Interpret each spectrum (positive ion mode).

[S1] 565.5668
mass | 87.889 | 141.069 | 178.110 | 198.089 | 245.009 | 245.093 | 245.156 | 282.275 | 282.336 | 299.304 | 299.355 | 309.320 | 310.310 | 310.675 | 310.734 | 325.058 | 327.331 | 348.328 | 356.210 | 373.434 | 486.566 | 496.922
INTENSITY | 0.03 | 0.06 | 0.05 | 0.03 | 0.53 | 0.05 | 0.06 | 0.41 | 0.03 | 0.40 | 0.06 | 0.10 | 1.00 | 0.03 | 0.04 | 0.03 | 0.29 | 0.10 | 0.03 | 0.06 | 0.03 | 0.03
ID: [M+H]+ of C36H72N2O2; a weak lead is N-[2-(hexadecanoylamino)ethyl]octadecanamide, CCCCCCCCCCCCCCCCCC(=O)NCCNC(=O)CCCCCCCCCCCCCCC or something close to it. Likely class: Fatty Acyls. Elutes at 7.7 min.
Candidates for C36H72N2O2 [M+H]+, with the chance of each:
- N-[2-(hexadecanoylamino)ethyl]octadecanamide, CCCCCCCCCCCCCCCCCC(=O)NCCNC(=O)CCCCCCCCCCCCCCC (40%)
- N-[4-(hexadecanoylamino)butyl]hexadecanamide, CCCCCCCCCCCCCCCC(=O)NCCCCNC(=O)CCCCCCCCCCCCCCC (22%)
- other (38%)

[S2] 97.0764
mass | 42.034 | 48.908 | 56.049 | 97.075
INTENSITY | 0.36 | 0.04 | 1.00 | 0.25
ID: Peaks explained: 56.049 C3H6N+, 42.034 C2H4N+. Best ion formula, uncertain: C5H9N2+. Elutes at 7.6 min.

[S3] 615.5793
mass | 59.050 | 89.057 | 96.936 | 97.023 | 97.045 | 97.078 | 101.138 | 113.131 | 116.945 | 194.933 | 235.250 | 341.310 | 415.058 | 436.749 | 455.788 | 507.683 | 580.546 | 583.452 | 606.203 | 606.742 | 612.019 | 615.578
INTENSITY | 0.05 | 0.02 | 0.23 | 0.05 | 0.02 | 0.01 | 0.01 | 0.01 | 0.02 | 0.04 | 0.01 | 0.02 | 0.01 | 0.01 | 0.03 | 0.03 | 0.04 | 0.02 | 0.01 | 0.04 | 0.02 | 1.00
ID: Composition C38H76N2NaO2+; not identified further. This ion alone may not settle the call. Elutes at 7.7 min.

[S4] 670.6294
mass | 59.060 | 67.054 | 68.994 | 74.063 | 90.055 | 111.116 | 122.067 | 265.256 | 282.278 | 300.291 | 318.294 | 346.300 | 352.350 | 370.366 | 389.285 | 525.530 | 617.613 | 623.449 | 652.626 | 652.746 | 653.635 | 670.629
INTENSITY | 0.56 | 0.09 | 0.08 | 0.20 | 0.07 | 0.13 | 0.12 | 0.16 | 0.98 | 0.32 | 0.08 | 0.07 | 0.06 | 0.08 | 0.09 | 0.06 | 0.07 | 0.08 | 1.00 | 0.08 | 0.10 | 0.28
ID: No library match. Formula: undetermined. Small ions: 90.055 C3H8NO2+, 67.054 C5H7+, 59.060 C2H7N2+. Elutes at 7.5 min.

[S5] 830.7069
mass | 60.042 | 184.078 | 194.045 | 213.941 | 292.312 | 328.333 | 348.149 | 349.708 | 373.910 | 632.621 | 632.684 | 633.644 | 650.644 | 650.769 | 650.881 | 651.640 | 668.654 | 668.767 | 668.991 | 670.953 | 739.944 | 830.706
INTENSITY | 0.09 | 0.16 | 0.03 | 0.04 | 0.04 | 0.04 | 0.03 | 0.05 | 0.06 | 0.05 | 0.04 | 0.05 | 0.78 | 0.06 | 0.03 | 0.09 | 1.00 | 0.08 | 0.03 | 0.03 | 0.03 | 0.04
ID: Assigned ions: 668.654 C42H86NO4+, 651.640 C46H83O+. Probably HexCer 42:0;O3, C48H95NO9, as [M+H]+. Elutes at 7.5 min.

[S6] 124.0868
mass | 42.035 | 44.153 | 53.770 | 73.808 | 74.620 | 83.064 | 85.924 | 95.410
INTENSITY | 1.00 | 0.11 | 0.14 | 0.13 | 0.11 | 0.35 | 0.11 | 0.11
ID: Best ion formula, uncertain: C6H10N3+. Some main peaks are unassigned, so the spectrum may be mixed. Elutes at 7.6 min.

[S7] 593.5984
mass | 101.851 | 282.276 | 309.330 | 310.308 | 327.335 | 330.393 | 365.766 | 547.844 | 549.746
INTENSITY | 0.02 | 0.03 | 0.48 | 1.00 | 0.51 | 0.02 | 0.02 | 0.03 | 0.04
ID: [M+H]+ of C38H76N2O2; a weak lead is CCCCCCCCCCCCCCCCCC(=O)NCCNC(=O)CCCCCCCCCCCCCCCCC or something close to it. This scan alone may not settle the call. Elutes at 7.5 min.
Candidates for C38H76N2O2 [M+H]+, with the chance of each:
- CCCCCCCCCCCCCCCCCC(=O)NCCNC(=O)CCCCCCCCCCCCCCCCC (61%)
- other (39%)

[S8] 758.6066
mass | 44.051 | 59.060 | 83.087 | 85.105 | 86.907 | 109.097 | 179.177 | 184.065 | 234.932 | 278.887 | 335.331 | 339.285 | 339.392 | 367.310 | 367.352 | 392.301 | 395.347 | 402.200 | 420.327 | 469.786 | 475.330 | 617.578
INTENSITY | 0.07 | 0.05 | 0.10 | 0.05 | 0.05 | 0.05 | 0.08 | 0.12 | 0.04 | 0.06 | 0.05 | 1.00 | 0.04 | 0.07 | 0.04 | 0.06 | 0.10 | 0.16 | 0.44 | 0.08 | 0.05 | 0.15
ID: Composition C43H85NO7P+; not identified further. Elutes at 7.5 min.

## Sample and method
Species: Mus musculus
Study design: Stool and cecal contents from mice were compared across groups: germ free controls, mice humanized with microbiota from an alcoholic cirrhosis donor, and those also treated with Lactobacillus rhamnosus GG. The study asks how alcohol-associated microbiota and LGG affect gut metabolism.
Sample metadata: method: Q-TOF positive mode, MS/MS, CSH column
Dataset: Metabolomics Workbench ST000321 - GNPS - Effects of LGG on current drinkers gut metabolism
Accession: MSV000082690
